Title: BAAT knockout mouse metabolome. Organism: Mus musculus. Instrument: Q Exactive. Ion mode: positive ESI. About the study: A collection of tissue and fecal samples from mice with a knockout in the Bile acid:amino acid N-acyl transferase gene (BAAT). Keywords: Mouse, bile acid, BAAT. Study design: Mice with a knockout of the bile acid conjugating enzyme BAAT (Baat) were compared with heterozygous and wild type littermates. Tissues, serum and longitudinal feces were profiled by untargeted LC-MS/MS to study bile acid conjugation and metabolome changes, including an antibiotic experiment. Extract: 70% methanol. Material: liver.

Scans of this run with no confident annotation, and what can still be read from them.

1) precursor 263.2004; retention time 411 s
(55.0545;247) [C4H7+]
(67.0543;200) [C5H7+]
(79.0541;453) [C6H7+]
(81.0698;238) [C6H9+]
(93.0699;642) [C7H9+]
(95.0854;194) [C7H11+]
(105.0699;542) [C8H9+]
(107.0853;250) [C8H11+]
(119.0855;499) [C9H11+]
(133.1012;390) [C10H13+]
(147.1170;223) [C11H15+]
(193.1225;213) [C12H17O2+ (loss of C5H10)]
(245.1896;229) [C17H25O+ (loss of H2O)]
(263.2001;1000) [precursor]
A weak lead: FA 17:3;O, C17H28O3, [M+H-H2O]+. Estimated probability 0.69.

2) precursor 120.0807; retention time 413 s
(93.0700;78) [C7H9+ (loss of HCN)]
(103.0542;336) [C8H7+ (loss of NH3)]
(120.0807;1000) [precursor]
Ion formula C8H10N+; adduct and structure open. A better scan would help confirm this. Estimated probability 0.98.

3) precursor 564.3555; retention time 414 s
(81.0699;365) [C6H9+]
(86.0964;580)
(91.0541;262) [C7H7+]
(93.0700;269) [C7H9+]
(95.0855;320) [C7H11+]
(107.0854;246) [C8H11+]
(123.1168;288) [C9H15+]
(145.1011;256) [C11H13+]
(146.9817;725)
(377.3195;398)
(395.3307;844)
(413.3403;887)
(431.3526;258)
(505.2326;1000)
Ion formula C28H54NO8S+; adduct and structure open. Class: Steroids and steroid derivatives. Estimated probability 0.97.

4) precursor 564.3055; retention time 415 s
(67.0543;285) [C5H7+]
(79.0542;313) [C6H7+]
(81.0697;489) [C6H9+]
(86.0964;531) [C5H12N+]
(95.0854;306) [C7H11+]
(107.0855;295) [C8H11+]
(123.1167;458) [C9H15+]
(146.9818;528) [C2H5NaO4P+]
(377.3194;448)
(395.3302;1000)
(413.3408;918)
(431.3499;341) [C26H48NaO3+]
(505.2328;660) [C25H39NaO7P+ (loss of C3H9N)]
(564.3057;424) [precursor]
Probably LPC 20:5, C28H48NO7P, as [M+Na]+. A better scan would help confirm this. Estimated probability 0.76.

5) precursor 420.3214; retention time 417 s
(83.0604;63) [C4H7N2+]
(93.0448;49) [C5H5N2+]
(95.0602;42) [C5H7N2+]
(110.0713;1000) [C5H8N3+]
(156.0767;366) [C6H10N3O2+]
(374.3117;27)
(420.3217;336) [precursor]
A weak lead: FA 18:1 amide of histidine, C24H41N3O3, [M+H]+. Estimated probability 0.55.

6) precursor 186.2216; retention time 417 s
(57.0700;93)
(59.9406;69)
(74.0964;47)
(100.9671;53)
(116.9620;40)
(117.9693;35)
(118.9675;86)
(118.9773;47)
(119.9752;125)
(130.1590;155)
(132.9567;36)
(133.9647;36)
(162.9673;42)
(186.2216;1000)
Ion formula C12H28N+; adduct and structure open.

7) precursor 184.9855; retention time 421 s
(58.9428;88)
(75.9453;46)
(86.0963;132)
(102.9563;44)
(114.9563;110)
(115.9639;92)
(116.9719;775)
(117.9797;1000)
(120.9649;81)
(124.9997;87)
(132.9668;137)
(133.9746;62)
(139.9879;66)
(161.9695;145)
Reads as inorganic or metal-containing ion. Estimated probability 0.80.

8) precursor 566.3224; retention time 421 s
(60.0810;168) [C3H10N+]
(71.0730;71)
(81.0701;36)
(86.0963;543) [C5H12N+]
(91.0644;35)
(98.9840;52)
(104.1069;1000) [C5H14NO+]
(124.9999;286)
(184.0733;915)
(396.3347;42)
(413.3418;23)
(414.3447;45)
(548.3135;57)
(566.3235;261) [precursor]
Ion formula C28H50NNaO7P+; adduct and structure open. Class: Glycerophospholipids. A better scan would help confirm this. Estimated probability 0.91.

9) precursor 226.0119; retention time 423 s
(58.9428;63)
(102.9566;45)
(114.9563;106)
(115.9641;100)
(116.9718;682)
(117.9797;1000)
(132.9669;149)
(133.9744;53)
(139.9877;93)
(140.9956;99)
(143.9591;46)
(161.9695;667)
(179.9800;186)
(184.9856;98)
Reads as inorganic or metal-containing ion. Estimated probability 0.80.

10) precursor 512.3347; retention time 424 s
(59.0072;24)
(60.0809;181) [C3H10N+]
(69.0700;27)
(71.0728;55)
(86.0964;451) [C5H12N+]
(98.9842;37)
(104.1069;1000) [C5H14NO+]
(124.9998;244) [C2H6O4P+]
(184.0735;564) [C5H15NO4P+]
(209.9330;21)
(494.3222;53) [C24H49NO7P+ (loss of H2O)]
(512.3337;366) [precursor]
A weak lead: LPC 16:0;O, C24H50NO8P, [M+H]+. Estimated probability 0.97.

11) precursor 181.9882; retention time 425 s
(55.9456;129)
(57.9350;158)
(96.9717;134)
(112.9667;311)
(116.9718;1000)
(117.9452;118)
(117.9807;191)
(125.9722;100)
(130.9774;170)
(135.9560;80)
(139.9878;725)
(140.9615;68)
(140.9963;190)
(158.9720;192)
Reads as inorganic or metal-containing ion. Estimated probability 0.80.

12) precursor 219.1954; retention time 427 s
(55.0545;404) [C4H7+]
(56.9759;33)
(57.0701;854) [C4H9+]
(59.0493;46) [C3H7O+]
(73.0649;52) [C4H9O+]
(83.0852;180) [C6H11+]
(89.0596;1000)
(99.9563;34)
(101.0961;452) [C6H13O+]
(107.0704;200) [C4H11O3+]
(130.1660;37)
(145.1223;119) [C8H17O2+ (loss of C4H10O)]
(163.1332;106) [C8H19O3+ (loss of C4H8)]
(198.9147;49)
Tentatively 1-[2-(2-butoxyethoxy)ethoxy]butane, CCCCOCCOCCOCCCC (C12H26O3, [M+H]+). Class: Organooxygen compounds. Estimated probability 0.62.
Structure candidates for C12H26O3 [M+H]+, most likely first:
1-[2-(2-butoxyethoxy)ethoxy]butane, CCCCOCCOCCOCCCC, p=0.62
something else, p=0.38

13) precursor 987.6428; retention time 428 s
(60.0809;158) [C3H10N+]
(70.0651;110) [C4H8N+]
(86.0963;540) [C5H12N+]
(104.1069;1000) [C5H14NO+]
(125.0000;345) [C2H6O4P+]
(135.1562;52)
(184.0734;812) [C5H15NO4P+]
(309.1711;50)
(313.2545;60)
(476.3091;56)
(494.3242;747) [C24H49NO7P+]
(602.9295;59)
(680.5540;55)
(968.3853;59)
Best ion formula, uncertain: C48H97N2O14P2+. Class: Glycerophospholipids. Estimated probability 0.88.

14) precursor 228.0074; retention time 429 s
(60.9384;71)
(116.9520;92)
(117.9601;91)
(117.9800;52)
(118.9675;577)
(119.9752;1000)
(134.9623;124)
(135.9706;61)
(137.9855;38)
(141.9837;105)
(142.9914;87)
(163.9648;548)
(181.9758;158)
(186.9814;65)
Reads as inorganic or metal-containing ion. Estimated probability 0.80.

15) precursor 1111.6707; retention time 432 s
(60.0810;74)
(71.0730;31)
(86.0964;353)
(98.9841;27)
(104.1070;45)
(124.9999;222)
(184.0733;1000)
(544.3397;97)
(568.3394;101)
By mass alone: 86.0964 C5H12N+, 60.0810 C3H10N+. No formula scored well. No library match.

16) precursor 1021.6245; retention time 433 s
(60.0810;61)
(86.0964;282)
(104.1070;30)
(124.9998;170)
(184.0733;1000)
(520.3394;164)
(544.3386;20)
By mass alone: 86.0964 C5H12N+, 60.0810 C3H10N+. No formula scored well. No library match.

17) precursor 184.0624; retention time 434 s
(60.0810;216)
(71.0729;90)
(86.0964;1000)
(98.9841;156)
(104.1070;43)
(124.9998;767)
By mass alone: 86.0964 C5H12N+, 60.0810 C3H10N+. No formula scored well. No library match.

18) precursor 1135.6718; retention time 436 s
(60.0809;215) [C3H10N+]
(71.0729;92)
(86.0963;616) [C5H12N+]
(87.0996;36)
(98.9840;39)
(104.1069;1000) [C5H14NO+]
(105.1103;52)
(124.9998;332) [C2H6O4P+]
(184.0732;921) [C5H15NO4P+]
(185.0766;48)
(550.3286;48)
(568.3391;478)
(569.3423;225)
Best ion formula, uncertain: C60H101N2O14P2+. Class: Glycerophospholipids. Estimated probability 0.81.

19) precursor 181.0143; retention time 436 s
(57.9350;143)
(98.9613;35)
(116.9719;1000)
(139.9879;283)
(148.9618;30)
Reads as inorganic or metal-containing ion. Estimated probability 0.80.

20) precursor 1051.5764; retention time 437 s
(60.0810;147) [C3H10N+]
(62.0602;427) [C2H8NO+]
(67.0542;230) [C5H7+]
(79.0541;227) [C6H7+]
(86.0963;517) [C5H12N+]
(91.0542;192) [C7H7+]
(93.0698;210) [C7H9+]
(104.1070;1000) [C5H14NO+]
(105.0698;152) [C8H9+]
(125.0002;282) [C2H6O4P+]
(184.0733;844) [C5H15NO4P+]
(385.2731;605)
(508.2814;416)
(526.2922;597)
Best ion formula, uncertain: C54H89N2O14P2+. A better scan would help confirm this. Estimated probability 0.87.

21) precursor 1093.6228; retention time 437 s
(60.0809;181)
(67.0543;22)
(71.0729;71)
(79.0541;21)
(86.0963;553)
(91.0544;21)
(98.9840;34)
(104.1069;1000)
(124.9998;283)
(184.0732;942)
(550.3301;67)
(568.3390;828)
By mass alone: 104.1069 C5H14NO+, 86.0963 C5H12N+, 60.0809 C3H10N+. Commonly read as 104.1069 (choline), though other structures fit. No formula scored well. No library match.

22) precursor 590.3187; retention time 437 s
(60.0809;42) [C3H10N+]
(67.0543;39)
(71.0730;23)
(79.0543;40) [C6H7+]
(81.0699;21)
(86.0963;246) [C5H12N+]
(91.0544;42) [C7H7+]
(93.0699;21)
(104.1069;1000) [C5H14NO+]
(146.9817;82) [C2H5NaO4P+]
(531.2477;417) [C27H41NaO7P+ (loss of C3H9N)]
(590.3190;139) [precursor]
A weak lead: LPC 22:6, C30H50NO7P, [M+Na]+. Estimated probability 0.69.

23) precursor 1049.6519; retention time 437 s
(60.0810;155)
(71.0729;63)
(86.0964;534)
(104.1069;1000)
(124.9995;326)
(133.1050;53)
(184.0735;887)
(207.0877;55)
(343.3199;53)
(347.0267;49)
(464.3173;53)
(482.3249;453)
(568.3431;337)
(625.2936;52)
By mass alone: 104.1069 C5H14NO+, 86.0964 C5H12N+, 60.0810 C3H10N+. Commonly read as 104.1069 (choline), though other structures fit. No formula scored well. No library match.

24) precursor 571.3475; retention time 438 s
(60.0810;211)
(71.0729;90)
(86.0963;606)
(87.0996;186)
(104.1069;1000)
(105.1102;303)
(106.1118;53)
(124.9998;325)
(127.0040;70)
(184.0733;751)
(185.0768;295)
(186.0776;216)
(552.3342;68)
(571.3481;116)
By mass alone: 104.1069 C5H14NO+, 86.0963 C5H12N+, 60.0810 C3H10N+. Commonly read as 104.1069 (choline), though other structures fit. No formula scored well. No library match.

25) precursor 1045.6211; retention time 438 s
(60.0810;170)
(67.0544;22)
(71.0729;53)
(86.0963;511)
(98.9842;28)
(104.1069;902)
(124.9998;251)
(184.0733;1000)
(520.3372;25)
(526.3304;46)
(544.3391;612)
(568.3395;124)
By mass alone: 104.1069 C5H14NO+, 86.0963 C5H12N+, 60.0810 C3H10N+. Commonly read as 104.1069 (choline), though other structures fit. No formula scored well. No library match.

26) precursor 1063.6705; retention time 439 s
(60.0809;200) [C3H10N+]
(67.0542;21)
(71.0729;74)
(81.0698;20)
(86.0963;606) [C5H12N+]
(98.9840;40) [H4O4P+]
(104.1069;1000) [C5H14NO+]
(124.9998;316) [C2H6O4P+]
(184.0732;963) [C5H15NO4P+]
(502.3290;26)
(520.3392;337)
(526.3292;30)
(544.3389;330)
A weak lead: LPC 19:3, C27H50NO7P, [2M+H]+. This ion alone may not settle the call. Estimated probability 0.57.

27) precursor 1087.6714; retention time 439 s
(60.0810;172) [C3H10N+]
(71.0729;67)
(86.0963;570) [C5H12N+]
(98.9841;33)
(104.1069;1000) [C5H14NO+]
(124.9998;284) [C2H6O4P+]
(184.0733;910) [C5H15NO4P+]
(520.3394;77)
(526.3290;45)
(544.3392;543)
(568.3389;75)
Best ion formula, uncertain: C56H101N2O14P2+. Estimated probability 0.59.

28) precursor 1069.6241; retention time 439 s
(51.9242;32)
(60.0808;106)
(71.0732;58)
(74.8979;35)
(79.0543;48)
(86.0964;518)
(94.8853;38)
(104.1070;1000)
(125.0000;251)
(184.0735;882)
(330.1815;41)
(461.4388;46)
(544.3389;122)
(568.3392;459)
By mass alone: 104.1070 C5H14NO+, 86.0964 C5H12N+, 60.0808 C3H10N+. Commonly read as 104.1070 (choline), though other structures fit. No formula scored well. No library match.

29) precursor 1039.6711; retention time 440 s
(60.0810;194) [C3H10N+]
(67.0543;26)
(71.0729;61)
(81.0698;26)
(86.0963;639) [C5H12N+]
(98.9842;30)
(104.1069;1000) [C5H14NO+]
(124.9998;333) [C2H6O4P+]
(184.0733;963) [C5H15NO4P+]
(502.3277;46) [C26H49NO6P+]
(520.3394;636)
(1039.6727;26) [precursor]
Best ion formula, uncertain: C52H101N2O14P2+. Class: Glycerophospholipids. Estimated probability 0.80.
